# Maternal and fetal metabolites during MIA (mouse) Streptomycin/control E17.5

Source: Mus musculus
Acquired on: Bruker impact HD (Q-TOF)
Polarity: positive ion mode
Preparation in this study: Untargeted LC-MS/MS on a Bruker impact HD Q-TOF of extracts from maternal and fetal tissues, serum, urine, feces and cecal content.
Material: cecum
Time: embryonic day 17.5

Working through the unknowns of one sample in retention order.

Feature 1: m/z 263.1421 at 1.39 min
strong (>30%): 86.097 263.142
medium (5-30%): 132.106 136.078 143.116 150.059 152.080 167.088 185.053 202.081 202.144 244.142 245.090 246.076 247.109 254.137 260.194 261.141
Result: Tentatively Met-Leu, CSCCC(N)C(=O)NC(CC(C)C)C(=O)O or a related isomer (C11H22N2O3S, [M+H]+). Likely class: Carboxylic acids and derivatives.
Annotated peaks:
m/z 86.097 C5H12N+
m/z 136.078 C5H14NOS+
m/z 150.059 C5H12NO2S+
m/z 167.088 C10H15S+ (CH8N2O3 lost)
m/z 202.144 C10H20NO3+ (CH3NS lost)
m/z 263.142 C11H23N2O3S+ (precursor)

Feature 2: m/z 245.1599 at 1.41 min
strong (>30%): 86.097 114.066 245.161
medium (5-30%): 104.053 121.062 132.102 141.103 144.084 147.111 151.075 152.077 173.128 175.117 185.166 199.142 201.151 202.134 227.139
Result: Ion C10H21N4O3+, likely [M+H]+ of C10H20N4O3; structure open. Likely class: Carboxylic acids and derivatives. A better scan would help confirm this.
Annotated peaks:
m/z 86.097 C5H12N+
m/z 114.066 C4H8N3O+
m/z 121.062 C3H9N2O3+
m/z 132.102 C6H14NO2+
m/z 141.103 C7H13N2O+
m/z 173.128 C8H17N2O2+ (C2H4N2O lost)
m/z 245.161 C10H21N4O3+ (precursor)

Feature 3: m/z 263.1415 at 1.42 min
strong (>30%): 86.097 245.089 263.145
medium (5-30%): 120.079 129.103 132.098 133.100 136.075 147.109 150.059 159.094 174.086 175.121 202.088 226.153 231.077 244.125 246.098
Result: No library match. Formula: undetermined. Small ions: 129.103 C6H13N2O+, 86.097 C5H12N+. Possible markers: 86.097 (leucine or isoleucine immonium).

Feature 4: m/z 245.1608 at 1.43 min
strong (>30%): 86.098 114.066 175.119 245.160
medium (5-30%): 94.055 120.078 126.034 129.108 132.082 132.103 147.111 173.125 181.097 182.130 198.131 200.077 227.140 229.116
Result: Ion C10H21N4O3+, likely [M+H]+ of C10H20N4O3; structure open. Likely class: Carboxylic acids and derivatives. A better scan would help confirm this.
Annotated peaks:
m/z 86.098 C5H12N+
m/z 114.066 C4H8N3O+
m/z 132.082 C9H10N+
m/z 132.103 C6H14NO2+
m/z 175.119 C6H15N4O2+ (C4H6O lost)
m/z 181.097 C9H13N2O2+ (CH8N2O lost)
m/z 182.130 C9H16N3O+ (CH5NO2 lost)
m/z 245.160 C10H21N4O3+ (precursor)

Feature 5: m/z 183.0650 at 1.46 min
strong (>30%): 137.060 165.055
medium (5-30%): 123.045 138.062 159.968 183.063
weak (<5%): 97.967 113.964 131.973 142.999 159.100 160.969 160.998 164.120 165.021 166.056 170.054 177.974
Result: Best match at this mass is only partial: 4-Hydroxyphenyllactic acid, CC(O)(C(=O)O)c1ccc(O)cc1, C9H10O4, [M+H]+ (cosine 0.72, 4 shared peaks). Candidate ion formulas, none certain: C9H11O4+ (score 0.94, explains 37%). If right, neutral C9H10O4, [M+H]+. If C9H11O4+: main product ions: 165.055 C9H9O3+, 137.060 C8H9O2+, 123.045 C7H7O2+. Mass differences fit H2O to 165.055, CH2O2 to 137.060, C2H4O2 to 123.045.

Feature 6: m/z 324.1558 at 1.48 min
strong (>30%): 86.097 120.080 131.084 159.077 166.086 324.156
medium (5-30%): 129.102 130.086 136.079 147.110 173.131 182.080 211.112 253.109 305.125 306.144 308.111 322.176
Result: Tentative composition C15H22N3O5+.
Annotated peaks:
m/z 86.097 C5H12N+
m/z 120.080 C8H10N+
m/z 129.102 C6H13N2O+
m/z 130.086 C6H12NO2+
m/z 159.077 C6H11N2O3+
m/z 166.086 C9H12NO2+
m/z 182.080 C9H12NO3+
m/z 306.144 C15H20N3O4+ (H2O lost)
m/z 324.156 C15H22N3O5+ (precursor)
Ranked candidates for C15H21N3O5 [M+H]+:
Ala-Ser-Phe, CC(N)C(=O)NC(CO)C(=O)NC(Cc1ccccc1)C(=O)O 0.20
Ser-Ala-Phe, CC(NC(=O)C(N)CO)C(=O)NC(Cc1ccccc1)C(=O)O 0.14
Thr-Gly-Phe, CC(O)C(N)C(=O)NCC(=O)NC(Cc1ccccc1)C(=O)O 0.09
Gly-Thr-Phe, CC(O)C(NC(=O)CN)C(=O)NC(Cc1ccccc1)C(=O)O 0.07
other 0.50

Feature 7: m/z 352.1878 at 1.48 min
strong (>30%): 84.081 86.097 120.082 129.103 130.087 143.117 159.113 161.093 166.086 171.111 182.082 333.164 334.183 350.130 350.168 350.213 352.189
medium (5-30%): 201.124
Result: Tentative composition C17H26N3O5+.

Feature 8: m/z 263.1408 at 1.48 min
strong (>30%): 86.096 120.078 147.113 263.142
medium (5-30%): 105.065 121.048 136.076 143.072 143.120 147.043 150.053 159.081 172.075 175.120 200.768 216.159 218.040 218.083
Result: Tentative composition C11H23N2O3S+. The call may need more than this one scan.
Annotated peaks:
m/z 86.096 C5H12N+
m/z 105.065 C3H9N2O2+
m/z 136.076 C8H10NO+
m/z 147.113 C6H15N2O2+
m/z 216.159 C11H22NO3+ (HNS lost)
m/z 218.083 C9H16NO3S+ (C2H7N lost)
m/z 263.142 C11H23N2O3S+ (precursor)
Ranked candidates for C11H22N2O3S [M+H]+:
Leu-met, CSCCC(NC(=O)C(N)CC(C)C)C(=O)O 0.09
H-Ile-Met-OH, CCC(C)C(N)C(=O)NC(CCSC)C(=O)O 0.03
other 0.88

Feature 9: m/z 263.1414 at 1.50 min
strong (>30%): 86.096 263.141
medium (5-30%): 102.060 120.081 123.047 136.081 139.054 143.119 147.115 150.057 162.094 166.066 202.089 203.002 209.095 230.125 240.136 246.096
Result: Tentative composition C11H23N2O3S+. The call may need more than this one scan.
Annotated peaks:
m/z 86.096 C5H12N+
m/z 120.081 C8H10N+
m/z 123.047 C4H11O2S+
m/z 143.119 C7H15N2O+
m/z 162.094 C7H16NOS+
m/z 202.089 C9H16NO2S+ (C2H7NO lost)
m/z 209.095 C7H17N2O3S+ (C4H6 lost)
m/z 263.141 C11H23N2O3S+ (precursor)
Ranked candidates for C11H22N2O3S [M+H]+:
Leu-met, CSCCC(NC(=O)C(N)CC(C)C)C(=O)O 0.09
H-Ile-Met-OH, CCC(C)C(N)C(=O)NC(CCSC)C(=O)O 0.03
other 0.88

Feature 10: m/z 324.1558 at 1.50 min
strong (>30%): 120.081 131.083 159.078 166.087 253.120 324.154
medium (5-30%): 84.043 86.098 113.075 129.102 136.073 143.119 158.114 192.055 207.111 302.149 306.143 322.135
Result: Ion C15H22N3O5+, likely [M+H]+ of C15H21N3O5; structure open.
Annotated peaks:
m/z 84.043 C4H6NO+
m/z 120.081 C8H10N+
m/z 129.102 C6H13N2O+
m/z 131.083 C5H11N2O2+
m/z 166.087 C9H12NO2+
m/z 306.143 C15H20N3O4+ (H2O lost)
m/z 324.154 C15H22N3O5+ (precursor)
Ranked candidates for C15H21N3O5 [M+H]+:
Ala-Ser-Phe, CC(N)C(=O)NC(CO)C(=O)NC(Cc1ccccc1)C(=O)O 0.26
Ser-Ala-Phe, CC(NC(=O)C(N)CO)C(=O)NC(Cc1ccccc1)C(=O)O 0.13
Thr-Gly-Phe, CC(O)C(N)C(=O)NCC(=O)NC(Cc1ccccc1)C(=O)O 0.08
Gly-Thr-Phe, CC(O)C(NC(=O)CN)C(=O)NC(Cc1ccccc1)C(=O)O 0.07
other 0.46

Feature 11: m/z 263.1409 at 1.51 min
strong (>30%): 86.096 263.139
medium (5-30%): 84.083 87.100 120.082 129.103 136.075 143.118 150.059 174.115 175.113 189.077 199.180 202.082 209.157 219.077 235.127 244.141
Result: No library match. Candidate ion formulas, none certain: C14H19N2O3+ (score 0.13, explains 55%). Small ions: 129.103 C6H13N2O+, 120.082 C8H10N+, 86.096 C5H12N+. Possible markers: 120.082 (phenylalanine immonium), 86.096 (leucine or isoleucine immonium).

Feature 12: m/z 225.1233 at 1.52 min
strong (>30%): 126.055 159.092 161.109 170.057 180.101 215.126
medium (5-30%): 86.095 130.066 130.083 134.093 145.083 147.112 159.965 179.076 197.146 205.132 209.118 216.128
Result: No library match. Formula: undetermined. Mass differences fit CH3NO to 180.101. Small ions: 147.112 C6H15N2O2+.

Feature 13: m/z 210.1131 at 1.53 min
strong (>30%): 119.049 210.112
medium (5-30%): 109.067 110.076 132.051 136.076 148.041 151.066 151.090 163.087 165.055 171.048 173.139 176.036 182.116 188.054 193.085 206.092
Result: Ion C11H16NO3+, likely [M+H]+ of C11H15NO3; structure open.

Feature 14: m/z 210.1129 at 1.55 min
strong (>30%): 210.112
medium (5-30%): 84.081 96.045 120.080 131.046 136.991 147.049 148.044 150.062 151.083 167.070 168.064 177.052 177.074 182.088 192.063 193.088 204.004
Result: Composition C11H16NO3+; not identified further.

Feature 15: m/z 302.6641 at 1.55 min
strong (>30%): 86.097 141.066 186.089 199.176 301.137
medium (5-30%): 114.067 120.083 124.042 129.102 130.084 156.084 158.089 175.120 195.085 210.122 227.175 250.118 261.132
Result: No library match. Formula: undetermined. Small ions: 86.097 C5H12N+. Possible markers: 86.097 (leucine or isoleucine immonium).

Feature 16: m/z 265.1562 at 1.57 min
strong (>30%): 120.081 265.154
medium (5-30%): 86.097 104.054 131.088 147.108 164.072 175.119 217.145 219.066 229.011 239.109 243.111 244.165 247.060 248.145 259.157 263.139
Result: Composition C14H21N2O3+; not identified further. A better scan would help confirm this.

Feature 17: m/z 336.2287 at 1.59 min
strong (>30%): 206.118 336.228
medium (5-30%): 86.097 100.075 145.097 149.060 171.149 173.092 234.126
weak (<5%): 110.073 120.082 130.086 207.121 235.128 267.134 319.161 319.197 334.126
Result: Tentative composition C18H30N3O3+.
Annotated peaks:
m/z 86.097 C5H12N+
m/z 100.075 C5H10NO+
m/z 130.086 C6H12NO2+
m/z 145.097 C6H13N2O2+
m/z 149.060 C9H9O2+
m/z 171.149 C9H19N2O+
m/z 173.092 C7H13N2O3+
m/z 206.118 C12H16NO2+
m/z 336.228 C18H30N3O3+ (precursor)

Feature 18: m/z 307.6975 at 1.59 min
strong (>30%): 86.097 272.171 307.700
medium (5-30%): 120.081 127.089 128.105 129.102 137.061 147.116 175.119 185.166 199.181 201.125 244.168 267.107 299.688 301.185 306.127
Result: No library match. Formula: undetermined. Small ions: 86.097 C5H12N+. Possible markers: 86.097 (leucine or isoleucine immonium).

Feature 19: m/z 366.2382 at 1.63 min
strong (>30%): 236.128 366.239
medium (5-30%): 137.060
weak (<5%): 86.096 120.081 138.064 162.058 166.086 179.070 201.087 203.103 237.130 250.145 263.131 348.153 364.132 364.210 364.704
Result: Ion C19H32N3O4+, likely [M+H]+ of C19H31N3O4; structure open.
Annotated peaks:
m/z 86.096 C5H12N+
m/z 120.081 C8H10N+
m/z 137.060 C8H9O2+
m/z 166.086 C9H12NO2+
m/z 179.070 C10H11O3+
m/z 201.087 C8H13N2O4+
m/z 203.103 C8H15N2O4+
m/z 236.128 C13H18NO3+
m/z 250.145 C14H20NO3+
m/z 366.239 C19H32N3O4+ (precursor)

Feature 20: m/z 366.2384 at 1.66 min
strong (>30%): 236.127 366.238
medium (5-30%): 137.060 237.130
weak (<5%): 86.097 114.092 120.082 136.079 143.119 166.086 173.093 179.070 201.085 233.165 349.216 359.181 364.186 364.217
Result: Ion C19H32N3O4+, likely [M+H]+ of C19H31N3O4; structure open.
Annotated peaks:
m/z 86.097 C5H12N+
m/z 114.092 C6H12NO+
m/z 137.060 C8H9O2+
m/z 166.086 C9H12NO2+
m/z 173.093 C7H13N2O3+
m/z 179.070 C10H11O3+
m/z 201.085 C8H13N2O4+
m/z 233.165 C14H21N2O+
m/z 236.127 C13H18NO3+
m/z 366.238 C19H32N3O4+ (precursor)

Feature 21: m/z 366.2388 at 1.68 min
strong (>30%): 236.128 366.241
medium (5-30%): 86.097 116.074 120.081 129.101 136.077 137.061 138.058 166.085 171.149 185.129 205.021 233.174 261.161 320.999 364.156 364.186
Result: Ion C19H32N3O4+, likely [M+H]+ of C19H31N3O4; structure open. A better scan would help confirm this.
Annotated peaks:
m/z 86.097 C5H12N+
m/z 120.081 C8H10N+
m/z 136.077 C8H10NO+
m/z 137.061 C8H9O2+
m/z 166.085 C9H12NO2+
m/z 171.149 C9H19N2O+
m/z 185.129 C9H17N2O2+
m/z 233.174 C12H25O4+
m/z 236.128 C13H18NO3+
m/z 261.161 C15H21N2O2+
m/z 366.241 C19H32N3O4+ (precursor)

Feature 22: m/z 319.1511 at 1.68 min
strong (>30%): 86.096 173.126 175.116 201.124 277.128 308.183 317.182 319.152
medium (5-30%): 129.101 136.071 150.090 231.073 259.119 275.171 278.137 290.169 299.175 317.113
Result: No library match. Formula: undetermined. Small ions: 86.096 C5H12N+. Possible markers: 86.096 (leucine or isoleucine immonium).

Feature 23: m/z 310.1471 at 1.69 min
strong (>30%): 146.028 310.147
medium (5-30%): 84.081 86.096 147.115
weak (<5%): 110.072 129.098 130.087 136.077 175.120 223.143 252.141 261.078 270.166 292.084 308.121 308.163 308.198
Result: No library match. Candidate ion formulas, none certain: C16H24NO3S+ (score 0.37, explains 49%). Small ions: 86.096 C5H12N+, 84.081 C5H10N+. Possible markers: 86.096 (leucine or isoleucine immonium), 84.081 (lysine or pipecolate immonium).

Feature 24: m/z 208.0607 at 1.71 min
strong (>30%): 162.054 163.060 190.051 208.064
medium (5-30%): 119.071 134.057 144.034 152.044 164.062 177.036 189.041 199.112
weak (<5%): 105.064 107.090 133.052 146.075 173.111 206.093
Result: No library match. Formula: undetermined. Mass differences fit H2O to 190.051, CH2O2 to 162.054.

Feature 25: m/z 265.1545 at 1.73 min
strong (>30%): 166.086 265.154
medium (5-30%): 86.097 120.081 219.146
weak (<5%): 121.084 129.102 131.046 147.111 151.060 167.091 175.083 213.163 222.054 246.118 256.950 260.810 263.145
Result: Ion C14H21N2O3+, likely [M+H]+ of C14H20N2O3; structure open. Likely class: Carboxylic acids and derivatives. A better scan would help confirm this.
Annotated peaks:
m/z 86.097 C5H12N+
m/z 120.081 C8H10N+
m/z 166.086 C9H12NO2+ (C5H9NO lost)
m/z 265.154 C14H21N2O3+ (precursor)
Ranked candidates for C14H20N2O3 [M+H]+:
2-(5-aminopentanoylamino)-3-phenylpropanoic acid, NCCCCC(=O)NC(Cc1ccccc1)C(=O)O 0.15
Valylphenylalanine, CC(C)C(N)C(=O)NC(Cc1ccccc1)C(=O)O 0.04
other 0.81
